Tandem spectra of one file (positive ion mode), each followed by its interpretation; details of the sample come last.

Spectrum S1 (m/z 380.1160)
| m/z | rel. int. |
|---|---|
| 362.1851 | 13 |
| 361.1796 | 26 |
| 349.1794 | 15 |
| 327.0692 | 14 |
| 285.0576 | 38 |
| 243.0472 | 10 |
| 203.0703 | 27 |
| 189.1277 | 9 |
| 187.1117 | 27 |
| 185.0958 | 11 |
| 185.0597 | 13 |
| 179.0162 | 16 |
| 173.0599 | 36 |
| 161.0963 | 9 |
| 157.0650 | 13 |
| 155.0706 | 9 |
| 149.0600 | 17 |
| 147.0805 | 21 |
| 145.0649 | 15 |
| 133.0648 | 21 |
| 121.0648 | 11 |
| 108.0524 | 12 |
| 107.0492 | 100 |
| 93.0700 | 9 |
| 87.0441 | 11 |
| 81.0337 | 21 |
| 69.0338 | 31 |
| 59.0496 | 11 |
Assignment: Best ion formula, uncertain: C18H22NO6S+. (p = 0.67). It comes off at 2.6 min.
Peak formulas, by exact mass: 59.0496 C3H7O+ | 69.0338 C4H5O+ | 81.0337 C5H5O+ | 87.0441 C4H7O2+ | 93.0700 C7H9+ | 107.0492 C7H7O+ | 121.0648 C8H9O+ | 133.0648 C9H9O+ | 145.0649 C10H9O+ | 147.0805 C10H11O+ | 149.0600 C9H9O2+ | 155.0706 C8H11O3+ | 157.0650 C11H9O+ | 161.0963 C11H13O+ | 173.0599 C11H9O2+ | 179.0162 C9H7O2S+ | 185.0597 C12H9O2+ (C6H13NO4S lost) | 185.0958 C13H13O+ (C5H9NO5S lost) | 187.1117 C13H15O+ (C5H7NO5S lost) | 189.1277 C13H17O+ (C5H5NO5S lost) | 203.0703 C12H11O3+ (C6H11NO3S lost) | 243.0472 C14H11O2S+ (C4H11NO4 lost) | 285.0576 C16H13O3S+ (C2H9NO3 lost) | 327.0692 C18H15O4S+ (2 H2O + NH3 lost)

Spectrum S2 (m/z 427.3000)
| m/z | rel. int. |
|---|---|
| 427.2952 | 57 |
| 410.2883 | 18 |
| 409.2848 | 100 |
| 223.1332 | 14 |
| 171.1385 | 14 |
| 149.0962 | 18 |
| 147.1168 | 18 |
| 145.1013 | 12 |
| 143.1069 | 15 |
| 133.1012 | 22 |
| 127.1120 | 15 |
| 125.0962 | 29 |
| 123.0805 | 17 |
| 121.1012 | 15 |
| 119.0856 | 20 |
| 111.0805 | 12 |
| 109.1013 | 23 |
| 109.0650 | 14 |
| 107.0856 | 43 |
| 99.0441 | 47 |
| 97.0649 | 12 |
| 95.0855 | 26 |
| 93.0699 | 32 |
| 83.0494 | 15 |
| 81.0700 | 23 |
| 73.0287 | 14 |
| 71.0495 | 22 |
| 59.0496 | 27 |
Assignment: Fragments with one fitting formula: 171.1385 C10H19O2+, 149.0962 C10H13O+, 147.1168 C11H15+, 145.1013 C11H13+, 143.1069 C8H15O2+, 133.1012 C10H13+, 127.1120 C8H15O+, 125.0962 C8H13O+, 123.0805 C8H11O+, 121.1012 C9H13+, 119.0856 C9H11+, 111.0805 C7H11O+, 109.1013 C8H13+, 109.0650 C7H9O+, 107.0856 C8H11+, 99.0441 C5H7O2+, 97.0649 C6H9O+, 95.0855 C7H11+, 93.0699 C7H9+, 83.0494 C5H7O+, 81.0700 C6H9+, 73.0287 C3H5O2+, 71.0495 C4H7O+, 59.0496 C3H7O+. It comes off at 3.7 min.

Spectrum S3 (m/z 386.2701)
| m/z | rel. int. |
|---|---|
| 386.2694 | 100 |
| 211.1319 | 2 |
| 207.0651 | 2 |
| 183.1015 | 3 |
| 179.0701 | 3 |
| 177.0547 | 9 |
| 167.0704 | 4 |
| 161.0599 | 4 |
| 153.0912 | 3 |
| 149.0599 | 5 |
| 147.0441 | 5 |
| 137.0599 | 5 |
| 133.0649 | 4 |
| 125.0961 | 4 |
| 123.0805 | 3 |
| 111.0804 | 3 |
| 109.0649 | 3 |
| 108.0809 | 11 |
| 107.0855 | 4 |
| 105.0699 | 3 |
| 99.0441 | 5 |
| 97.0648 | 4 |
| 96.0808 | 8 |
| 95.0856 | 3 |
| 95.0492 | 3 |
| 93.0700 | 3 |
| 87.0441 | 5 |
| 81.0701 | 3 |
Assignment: Fragments with one fitting formula: 125.0961 C8H13O+, 123.0805 C8H11O+, 111.0804 C7H11O+, 109.0649 C7H9O+, 108.0809 C7H10N+, 107.0855 C8H11+, 105.0699 C8H9+, 99.0441 C5H7O2+, 97.0648 C6H9O+, 96.0808 C6H10N+, 95.0856 C7H11+, 95.0492 C6H7O+, 93.0700 C7H9+, 87.0441 C4H7O2+, 81.0701 C6H9+. Formula candidates: C24H36NO3+, score 0.43. It comes off at 2.6 min.

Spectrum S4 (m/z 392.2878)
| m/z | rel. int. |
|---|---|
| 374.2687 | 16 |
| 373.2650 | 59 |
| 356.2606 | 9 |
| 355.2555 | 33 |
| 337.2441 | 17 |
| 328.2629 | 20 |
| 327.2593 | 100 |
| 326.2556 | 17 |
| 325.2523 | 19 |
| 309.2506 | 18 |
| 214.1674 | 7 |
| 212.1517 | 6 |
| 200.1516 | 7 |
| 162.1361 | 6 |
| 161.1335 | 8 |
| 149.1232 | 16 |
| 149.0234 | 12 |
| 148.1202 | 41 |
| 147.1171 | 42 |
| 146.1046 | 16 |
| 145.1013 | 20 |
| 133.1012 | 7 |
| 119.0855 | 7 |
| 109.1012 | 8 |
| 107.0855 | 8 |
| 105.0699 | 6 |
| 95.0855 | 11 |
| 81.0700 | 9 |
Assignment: Best ion formula, uncertain: C24H39O4+. What was isolated is the M+1 isotope of that ion. It comes off at 3.8 min.

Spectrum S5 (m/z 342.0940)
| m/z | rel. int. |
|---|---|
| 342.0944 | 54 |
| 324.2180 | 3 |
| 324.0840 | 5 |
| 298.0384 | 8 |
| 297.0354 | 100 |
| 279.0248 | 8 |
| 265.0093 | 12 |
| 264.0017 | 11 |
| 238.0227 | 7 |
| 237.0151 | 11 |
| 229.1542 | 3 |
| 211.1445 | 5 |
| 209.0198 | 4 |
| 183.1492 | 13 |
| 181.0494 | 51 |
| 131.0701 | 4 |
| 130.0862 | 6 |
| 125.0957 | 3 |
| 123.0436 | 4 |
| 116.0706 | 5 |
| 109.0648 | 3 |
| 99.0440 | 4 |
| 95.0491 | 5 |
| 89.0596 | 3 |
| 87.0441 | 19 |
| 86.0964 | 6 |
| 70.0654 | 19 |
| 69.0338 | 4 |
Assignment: Best ion formula, uncertain: C16H17NNaO6+. Another ion of the same compound would help confirm this. It comes off at 2.0 min.

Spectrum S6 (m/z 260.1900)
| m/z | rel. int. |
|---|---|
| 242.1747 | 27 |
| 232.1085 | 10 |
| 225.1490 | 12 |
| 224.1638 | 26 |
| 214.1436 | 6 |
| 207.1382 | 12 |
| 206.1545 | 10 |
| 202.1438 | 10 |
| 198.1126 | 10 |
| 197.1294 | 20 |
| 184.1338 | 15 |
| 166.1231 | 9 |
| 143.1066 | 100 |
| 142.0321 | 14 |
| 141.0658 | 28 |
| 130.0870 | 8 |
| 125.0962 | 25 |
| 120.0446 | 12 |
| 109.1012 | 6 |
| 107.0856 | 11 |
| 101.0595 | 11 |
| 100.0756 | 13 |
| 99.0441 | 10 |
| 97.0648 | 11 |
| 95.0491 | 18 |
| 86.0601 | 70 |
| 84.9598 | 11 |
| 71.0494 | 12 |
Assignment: Fragments with one fitting formula: 109.1012 C8H13+. It comes off at 1.2 min.

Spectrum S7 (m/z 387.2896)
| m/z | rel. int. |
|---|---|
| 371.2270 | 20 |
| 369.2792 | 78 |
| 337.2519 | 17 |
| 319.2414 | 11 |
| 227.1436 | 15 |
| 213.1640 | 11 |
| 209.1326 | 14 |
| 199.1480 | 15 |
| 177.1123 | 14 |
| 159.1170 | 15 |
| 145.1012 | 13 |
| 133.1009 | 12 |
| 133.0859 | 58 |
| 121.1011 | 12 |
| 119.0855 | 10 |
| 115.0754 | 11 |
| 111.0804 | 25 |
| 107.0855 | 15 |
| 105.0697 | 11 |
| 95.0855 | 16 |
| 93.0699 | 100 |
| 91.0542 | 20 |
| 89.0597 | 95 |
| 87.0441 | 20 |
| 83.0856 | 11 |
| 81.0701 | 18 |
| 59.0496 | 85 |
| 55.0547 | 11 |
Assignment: Best ion formula, uncertain: C25H39O3+. (p = 0.87). It comes off at 4.0 min.
Peak formulas, by exact mass: 55.0547 C4H7+ | 59.0496 C3H7O+ | 81.0701 C6H9+ | 83.0856 C6H11+ | 87.0441 C4H7O2+ | 91.0542 C7H7+ | 93.0699 C7H9+ | 95.0855 C7H11+ | 105.0697 C8H9+ | 107.0855 C8H11+ | 111.0804 C7H11O+ | 115.0754 C6H11O2+ | 119.0855 C9H11+ | 121.1011 C9H13+ | 133.1009 C10H13+ | 145.1012 C11H13+ | 159.1170 C12H15+ | 199.1480 C15H19+ (C10H20O3 lost) | 209.1326 C16H17+ (C9H22O3 lost) | 213.1640 C16H21+ (C9H18O3 lost) | 227.1436 C16H19O+ (C9H20O2 lost) | 319.2414 C24H31+ (CH8O3 lost) | 337.2519 C24H33O+ (CH6O2 lost) | 369.2792 C25H37O2+ (H2O lost)
Candidates for C25H38O3 [M+H]+, with the chance of each: COC(=O)CCC(C)C1CCC2C3=CCC4CC(=O)CCC4(C)C3CCC21C (0.45) | not listed (0.55)

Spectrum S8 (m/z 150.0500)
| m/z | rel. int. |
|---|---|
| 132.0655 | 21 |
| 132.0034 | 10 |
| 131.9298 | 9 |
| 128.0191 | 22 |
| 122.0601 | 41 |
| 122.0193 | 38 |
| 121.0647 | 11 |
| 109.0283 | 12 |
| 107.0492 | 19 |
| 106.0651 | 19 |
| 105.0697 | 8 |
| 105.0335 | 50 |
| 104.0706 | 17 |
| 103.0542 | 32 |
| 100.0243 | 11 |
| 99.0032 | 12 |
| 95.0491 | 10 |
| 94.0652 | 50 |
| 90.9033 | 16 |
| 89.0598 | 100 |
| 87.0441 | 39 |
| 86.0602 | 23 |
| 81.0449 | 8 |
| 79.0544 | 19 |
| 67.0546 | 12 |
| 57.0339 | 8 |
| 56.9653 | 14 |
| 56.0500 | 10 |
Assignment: Losses from the precursor: C2H4 to 122.0193. Fragments with one fitting formula: 105.0697 C8H9+, 103.0542 C8H7+, 81.0449 C4H5N2+, 79.0544 C6H7+. It comes off at 0.4 min.

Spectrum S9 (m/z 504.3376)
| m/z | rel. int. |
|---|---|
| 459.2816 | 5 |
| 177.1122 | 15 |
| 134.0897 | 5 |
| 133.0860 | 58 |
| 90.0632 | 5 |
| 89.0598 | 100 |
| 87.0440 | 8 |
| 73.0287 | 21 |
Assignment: Tentatively CCOCCOCCOCCOCCOCCOCCOCCOCCOCCOCCO (C22H46O11, [M+NH4]+). Class: Organooxygen compounds. (p = 0.62). It comes off at 0.1 min.
Peak formulas, by exact mass: 73.0287 C3H5O2+ | 87.0440 C4H7O2+ | 89.0598 C4H9O2+ | 133.0860 C6H13O3+ | 177.1122 C8H17O4+ | 459.2816 C20H43O11+ (C2H7N lost)
Candidates for C22H46O11 [M+NH4]+, with the chance of each: CCOCCOCCOCCOCCOCCOCCOCCOCCOCCOCCO (0.62) | OCCOCCOCCOCCOCCCCOCCOCCOCCOCCOCCO (0.03) | not listed (0.35)

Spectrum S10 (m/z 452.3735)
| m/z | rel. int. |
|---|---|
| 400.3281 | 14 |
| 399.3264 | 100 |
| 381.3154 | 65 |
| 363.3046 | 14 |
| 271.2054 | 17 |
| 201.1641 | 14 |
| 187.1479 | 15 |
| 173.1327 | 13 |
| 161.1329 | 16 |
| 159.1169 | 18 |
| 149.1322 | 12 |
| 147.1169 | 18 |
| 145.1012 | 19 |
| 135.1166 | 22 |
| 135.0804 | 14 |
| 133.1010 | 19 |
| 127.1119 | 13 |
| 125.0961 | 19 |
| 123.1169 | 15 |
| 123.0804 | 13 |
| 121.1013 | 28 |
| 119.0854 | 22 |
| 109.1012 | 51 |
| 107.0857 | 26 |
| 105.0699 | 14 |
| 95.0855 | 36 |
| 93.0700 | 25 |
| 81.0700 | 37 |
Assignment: Ion C27H50NO4+, likely [M+NH4]+ of C27H46O4; structure open. Class: Steroids and steroid derivatives. (p = 0.92). It comes off at 4.1 min.
Peak formulas, by exact mass: 81.0700 C6H9+ | 93.0700 C7H9+ | 95.0855 C7H11+ | 105.0699 C8H9+ | 107.0857 C8H11+ | 109.1012 C8H13+ | 119.0854 C9H11+ | 121.1013 C9H13+ | 123.0804 C8H11O+ | 123.1169 C9H15+ | 125.0961 C8H13O+ | 127.1119 C8H15O+ | 133.1010 C10H13+ | 135.0804 C9H11O+ | 135.1166 C10H15+ | 145.1012 C11H13+ | 147.1169 C11H15+ | 149.1322 C11H17+ | 159.1169 C12H15+ | 161.1329 C12H17+ | 173.1327 C13H17+ | 187.1479 C14H19+ | 201.1641 C15H21+ | 363.3046 C27H39+ (H11NO4 lost) | 381.3154 C27H41O+ (H9NO3 lost) | 399.3264 C27H43O2+ (2 H2O + NH3 lost)
Candidates for C27H46O4 [M+NH4]+, with the chance of each: 3alpha,7alpha,12alpha-trihydroxy-5beta-cholestan-26-al, CC(C=O)CCCC(C)C1CCC2C3C(O)CC4CC(O)CCC4(C)C3CC(O)C12C (0.12) | 5-Cholestene-3beta,7alpha,12alpha,25-tetrol, CC(CCCC(C)(C)O)C1CCC2C3C(O)C=C4CC(O)CCC4(C)C3CC(O)C12C (0.04) | CC(CCC(O)C(C)(C)O)C1CCC2C3C(O)CC4CC(=O)CCC4(C)C3CCC12C (0.03) | not listed (0.81)

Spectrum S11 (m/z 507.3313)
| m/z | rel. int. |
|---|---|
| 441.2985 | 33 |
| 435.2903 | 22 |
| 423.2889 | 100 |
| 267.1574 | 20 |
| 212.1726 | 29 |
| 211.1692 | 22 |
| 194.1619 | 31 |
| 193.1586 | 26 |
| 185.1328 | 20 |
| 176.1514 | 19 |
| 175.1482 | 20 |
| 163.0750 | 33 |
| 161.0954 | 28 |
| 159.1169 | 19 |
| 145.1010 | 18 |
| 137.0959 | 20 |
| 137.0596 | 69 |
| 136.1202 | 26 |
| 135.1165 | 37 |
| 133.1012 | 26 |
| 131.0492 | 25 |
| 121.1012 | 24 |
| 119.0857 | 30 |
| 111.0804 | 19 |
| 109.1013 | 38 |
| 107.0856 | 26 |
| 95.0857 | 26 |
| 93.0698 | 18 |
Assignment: Fragments with one fitting formula: 159.1169 C12H15+, 145.1010 C11H13+, 137.0959 C9H13O+, 135.1165 C10H15+, 133.1012 C10H13+, 121.1012 C9H13+, 119.0857 C9H11+, 111.0804 C7H11O+, 109.1013 C8H13+, 107.0856 C8H11+, 95.0857 C7H11+, 93.0698 C7H9+. It comes off at 2.2 min.

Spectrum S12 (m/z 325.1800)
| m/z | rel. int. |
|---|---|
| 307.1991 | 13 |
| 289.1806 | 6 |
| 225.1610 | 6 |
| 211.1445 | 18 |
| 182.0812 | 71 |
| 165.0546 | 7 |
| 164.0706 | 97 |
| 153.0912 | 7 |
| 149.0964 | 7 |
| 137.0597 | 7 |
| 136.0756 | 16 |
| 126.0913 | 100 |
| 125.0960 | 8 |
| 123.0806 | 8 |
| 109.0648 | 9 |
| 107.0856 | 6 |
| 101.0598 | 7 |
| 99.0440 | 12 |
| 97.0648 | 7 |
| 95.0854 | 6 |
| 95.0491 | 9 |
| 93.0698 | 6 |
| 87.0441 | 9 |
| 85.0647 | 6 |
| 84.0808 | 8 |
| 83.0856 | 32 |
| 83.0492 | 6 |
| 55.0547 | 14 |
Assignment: Fragments with one fitting formula: 149.0964 C10H13O+, 136.0756 C8H10NO+, 126.0913 C7H12NO+, 125.0960 C8H13O+, 123.0806 C8H11O+, 109.0648 C7H9O+, 107.0856 C8H11+, 101.0598 C5H9O2+, 99.0440 C5H7O2+, 97.0648 C6H9O+, 95.0854 C7H11+, 95.0491 C6H7O+, 93.0698 C7H9+, 87.0441 C4H7O2+, 85.0647 C5H9O+, 84.0808 C5H10N+, 83.0856 C6H11+, 83.0492 C5H7O+, 55.0547 C4H7+. It comes off at 2.1 min.

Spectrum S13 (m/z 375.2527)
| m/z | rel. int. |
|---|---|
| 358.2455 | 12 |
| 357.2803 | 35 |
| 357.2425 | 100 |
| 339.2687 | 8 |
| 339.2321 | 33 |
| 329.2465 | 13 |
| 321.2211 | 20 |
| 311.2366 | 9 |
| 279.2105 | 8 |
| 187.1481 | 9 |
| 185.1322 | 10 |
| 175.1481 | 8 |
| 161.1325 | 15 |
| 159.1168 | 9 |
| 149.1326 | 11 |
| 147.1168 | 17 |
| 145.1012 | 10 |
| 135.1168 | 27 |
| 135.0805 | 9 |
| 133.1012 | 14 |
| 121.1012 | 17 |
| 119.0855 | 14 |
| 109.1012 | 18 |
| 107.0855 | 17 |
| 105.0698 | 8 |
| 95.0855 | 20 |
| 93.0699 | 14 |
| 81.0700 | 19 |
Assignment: [M+H]+ of C23H34O4; a weak lead is Digitoxigenin, CC12CCC(O)CC1CCC1C2CCC2(C)C(C3=CC(=O)OC3)CCC12O or something close to it. Class: Steroids and steroid derivatives. (p = 0.55). It comes off at 3.6 min.
Peak formulas, by exact mass: 81.0700 C6H9+ | 93.0699 C7H9+ | 95.0855 C7H11+ | 105.0698 C8H9+ | 107.0855 C8H11+ | 109.1012 C8H13+ | 119.0855 C9H11+ | 121.1012 C9H13+ | 133.1012 C10H13+ | 135.0805 C9H11O+ | 135.1168 C10H15+ | 145.1012 C11H13+ | 147.1168 C11H15+ | 149.1326 C11H17+ | 159.1168 C12H15+ | 161.1325 C12H17+ | 175.1481 C13H19+ | 185.1322 C14H17+ (C9H18O4 lost) | 187.1481 C14H19+ (C9H16O4 lost) | 279.2105 C21H27+ (C2H8O4 lost) | 311.2366 C22H31O+ (CH2O2 + H2O lost) | 321.2211 C23H29O+ (3 H2O lost) | 329.2465 C22H33O2+ (CH2O2 lost) | 339.2321 C23H31O2+ (2 H2O lost) | 357.2425 C23H33O3+ (H2O lost)
Candidates for C23H34O4 [M+H]+, with the chance of each: Digitoxigenin, CC12CCC(O)CC1CCC1C2CCC2(C)C(C3=CC(=O)OC3)CCC12O (0.17) | CC12CCC(O)CC1CCC1C2CCC2(C)C1CCC2(O)C1=CC(=O)OC1 (0.04) | not listed (0.79)

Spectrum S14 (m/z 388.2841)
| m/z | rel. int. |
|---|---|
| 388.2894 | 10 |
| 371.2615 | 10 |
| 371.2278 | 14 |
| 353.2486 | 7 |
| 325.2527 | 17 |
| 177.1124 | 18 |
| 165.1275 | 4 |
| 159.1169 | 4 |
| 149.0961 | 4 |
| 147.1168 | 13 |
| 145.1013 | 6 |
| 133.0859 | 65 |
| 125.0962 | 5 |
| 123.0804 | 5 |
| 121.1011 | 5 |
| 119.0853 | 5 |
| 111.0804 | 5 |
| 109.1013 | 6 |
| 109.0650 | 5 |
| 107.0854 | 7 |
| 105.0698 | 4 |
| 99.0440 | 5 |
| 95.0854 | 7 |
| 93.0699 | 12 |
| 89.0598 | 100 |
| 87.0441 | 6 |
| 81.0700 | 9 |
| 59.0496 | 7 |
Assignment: Best ion formula, uncertain: C24H38NO3+. (p = 0.63). It comes off at 3.5 min.
Peak formulas, by exact mass: 59.0496 C3H7O+ | 81.0700 C6H9+ | 87.0441 C4H7O2+ | 93.0699 C7H9+ | 95.0854 C7H11+ | 99.0440 C5H7O2+ | 105.0698 C8H9+ | 107.0854 C8H11+ | 109.0650 C7H9O+ | 109.1013 C8H13+ | 111.0804 C7H11O+ | 119.0853 C9H11+ | 121.1011 C9H13+ | 123.0804 C8H11O+ | 125.0962 C8H13O+ | 145.1013 C11H13+ | 147.1168 C11H15+ | 149.0961 C10H13O+ | 159.1169 C12H15+ | 325.2527 C23H33O+ (CH5NO2 lost) | 353.2486 C24H33O2+ (H2O + NH3 lost)

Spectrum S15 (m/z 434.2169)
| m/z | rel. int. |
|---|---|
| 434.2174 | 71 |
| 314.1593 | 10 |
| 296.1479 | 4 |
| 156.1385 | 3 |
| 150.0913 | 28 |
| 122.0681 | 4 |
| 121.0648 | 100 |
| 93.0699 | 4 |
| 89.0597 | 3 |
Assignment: Formula candidates: C23H32NO7+, score 0.85. Under C23H32NO7+: fragment formulas: 314.1593 C15H24NO6+, 150.0913 C9H12NO+, 121.0648 C8H9O+. It comes off at 1.6 min.

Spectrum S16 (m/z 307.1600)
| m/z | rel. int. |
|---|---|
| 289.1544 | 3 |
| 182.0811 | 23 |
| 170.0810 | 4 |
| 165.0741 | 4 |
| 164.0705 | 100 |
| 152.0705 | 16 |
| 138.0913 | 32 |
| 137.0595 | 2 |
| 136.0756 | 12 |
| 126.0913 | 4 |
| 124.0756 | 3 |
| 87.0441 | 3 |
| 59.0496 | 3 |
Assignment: Fragments with one fitting formula: 138.0913 C8H12NO+, 136.0756 C8H10NO+. It comes off at 2.2 min.

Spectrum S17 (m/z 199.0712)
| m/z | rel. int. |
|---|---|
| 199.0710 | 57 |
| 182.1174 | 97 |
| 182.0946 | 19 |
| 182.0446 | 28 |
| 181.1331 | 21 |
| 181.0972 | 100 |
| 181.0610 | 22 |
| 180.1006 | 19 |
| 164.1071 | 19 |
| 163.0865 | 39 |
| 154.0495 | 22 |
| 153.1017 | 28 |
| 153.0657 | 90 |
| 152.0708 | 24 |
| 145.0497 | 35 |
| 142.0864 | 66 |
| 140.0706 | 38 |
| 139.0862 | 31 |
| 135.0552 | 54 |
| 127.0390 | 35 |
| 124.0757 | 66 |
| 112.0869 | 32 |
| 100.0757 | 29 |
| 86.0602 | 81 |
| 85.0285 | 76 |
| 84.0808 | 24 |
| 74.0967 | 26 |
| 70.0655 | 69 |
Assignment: Losses from the precursor: NH3 to 182.0446, H2O to 181.0610, CH2O2 to 153.0657, CH2O2 + H2O to 135.0552. Fragments with one fitting formula: 153.0657 C7H9N2O2+, 152.0708 C8H10NO2+, 145.0497 C6H9O4+, 140.0706 C7H10NO2+, 127.0390 C6H7O3+, 124.0757 C7H10NO+, 100.0757 C5H10NO+, 86.0602 C4H8NO+, 85.0285 C4H5O2+, 84.0808 C5H10N+, 70.0655 C4H8N+. It comes off at 0.4 min.

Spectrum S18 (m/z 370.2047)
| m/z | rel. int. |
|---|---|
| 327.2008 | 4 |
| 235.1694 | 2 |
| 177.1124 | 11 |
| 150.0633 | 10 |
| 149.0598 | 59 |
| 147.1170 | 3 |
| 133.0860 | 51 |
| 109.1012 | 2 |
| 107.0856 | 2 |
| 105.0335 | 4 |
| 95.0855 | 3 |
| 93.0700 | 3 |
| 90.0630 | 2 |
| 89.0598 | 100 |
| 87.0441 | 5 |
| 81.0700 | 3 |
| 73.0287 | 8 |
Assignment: Best ion formula, uncertain: C15H32NO9+. (p = 0.85). It comes off at 4.3 min.
Peak formulas, by exact mass: 73.0287 C3H5O2+ | 87.0441 C4H7O2+ | 89.0598 C4H9O2+ | 105.0335 C7H5O+ | 133.0860 C6H13O3+ | 149.0598 C9H9O2+ | 177.1124 C8H17O4+ (C7H15NO5 lost) | 327.2008 C14H31O8+ (HNCO lost)

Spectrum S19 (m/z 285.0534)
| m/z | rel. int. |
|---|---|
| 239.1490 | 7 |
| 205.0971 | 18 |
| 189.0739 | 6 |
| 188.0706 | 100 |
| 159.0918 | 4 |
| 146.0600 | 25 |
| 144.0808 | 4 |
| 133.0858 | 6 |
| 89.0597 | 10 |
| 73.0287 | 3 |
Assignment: Likely 3-(1H-indol-3-yl)-2-(sulfoamino)propanoic acid, O=C(O)C(Cc1c[nH]c2ccccc12)NS(=O)(=O)O (C11H12N2O5S, [M+H]+). (p = 0.73). It comes off at 0.6 min.
Peak formulas, by exact mass: 89.0597 C4H9O2+ (C7H4N2O3S lost) | 146.0600 C9H8NO+ (C2H5NO4S lost) | 159.0918 C10H11N2+ tryptophan immonium | 188.0706 C11H10NO2+ (piece *C(Cc1c[nH]c2ccccc12)C(=O)O) | 205.0971 C11H13N2O2+ (piece *NC(Cc1c[nH]c2ccccc12)C(=O)O)
Candidates for C11H12N2O5S [M+H]+, with the chance of each: 3-(1H-indol-3-yl)-2-(sulfoamino)propanoic acid, O=C(O)C(Cc1c[nH]c2ccccc12)NS(=O)(=O)O (0.73) | not listed (0.27)

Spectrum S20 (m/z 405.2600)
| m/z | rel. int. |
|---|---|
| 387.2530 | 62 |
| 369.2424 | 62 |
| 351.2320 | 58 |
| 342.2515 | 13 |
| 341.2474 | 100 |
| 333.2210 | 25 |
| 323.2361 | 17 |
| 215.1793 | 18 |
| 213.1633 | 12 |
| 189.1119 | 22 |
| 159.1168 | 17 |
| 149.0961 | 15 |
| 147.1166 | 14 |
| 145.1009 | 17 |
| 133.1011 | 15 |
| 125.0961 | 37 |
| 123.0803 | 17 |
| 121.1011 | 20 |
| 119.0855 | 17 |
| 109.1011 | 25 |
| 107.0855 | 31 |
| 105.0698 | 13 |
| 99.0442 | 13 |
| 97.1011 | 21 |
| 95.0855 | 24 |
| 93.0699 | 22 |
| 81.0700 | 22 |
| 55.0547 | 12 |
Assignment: Best ion formula, uncertain: C22H38NaO5+. Another ion of the same compound would help confirm this. (p = 0.69). It comes off at 3.3 min.
Peak formulas, by exact mass: 55.0547 C4H7+ | 81.0700 C6H9+ | 93.0699 C7H9+ | 95.0855 C7H11+ | 97.1011 C7H13+ | 99.0442 C5H7O2+ | 105.0698 C8H9+ | 107.0855 C8H11+ | 109.1011 C8H13+ | 119.0855 C9H11+ | 121.1011 C9H13+ | 123.0803 C8H11O+ | 125.0961 C8H13O+ | 133.1011 C10H13+ | 145.1009 C11H13+ | 147.1166 C11H15+ | 149.0961 C10H13O+ | 159.1168 C12H15+ | 189.1119 C9H17O4+ | 213.1633 C16H21+ (C6H17NaO5 lost) | 215.1793 C16H23+ (C6H15NaO5 lost)

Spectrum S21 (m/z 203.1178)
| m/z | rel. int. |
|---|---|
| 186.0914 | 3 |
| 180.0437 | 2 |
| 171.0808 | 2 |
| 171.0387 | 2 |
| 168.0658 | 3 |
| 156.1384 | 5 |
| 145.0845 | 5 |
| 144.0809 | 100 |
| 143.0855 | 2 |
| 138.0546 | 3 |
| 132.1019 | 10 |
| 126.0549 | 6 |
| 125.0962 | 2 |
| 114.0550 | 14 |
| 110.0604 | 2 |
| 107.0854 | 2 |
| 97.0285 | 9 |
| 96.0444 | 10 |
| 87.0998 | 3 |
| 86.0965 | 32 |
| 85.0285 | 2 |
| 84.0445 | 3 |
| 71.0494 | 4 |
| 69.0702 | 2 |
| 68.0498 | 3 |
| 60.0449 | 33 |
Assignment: Ion C12H15N2O+, likely [M+H]+ of C12H14N2O; structure open. Class: Indoles and derivatives. (p = 0.78). It comes off at 2.4 min.
Peak formulas, by exact mass: 60.0449 C2H6NO+ (C10H9N lost) | 71.0494 C4H7O+ (C8H8N2 lost) | 96.0444 C5H6NO+ (C7H9N lost) | 144.0809 C10H10N+ (C2H5NO lost)
Candidates for C12H14N2O [M+H]+, with the chance of each: N-Acetyltryptamine, CC(=O)NCCc1c[nH]c2ccccc12 (0.22) | not listed (0.78)

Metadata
Source given for the study: environmental samples
MS platform: Q Exactive
Preparation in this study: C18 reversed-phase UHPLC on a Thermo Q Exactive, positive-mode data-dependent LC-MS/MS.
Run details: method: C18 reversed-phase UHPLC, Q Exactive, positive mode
Data set: EMP 500 Metabolomics
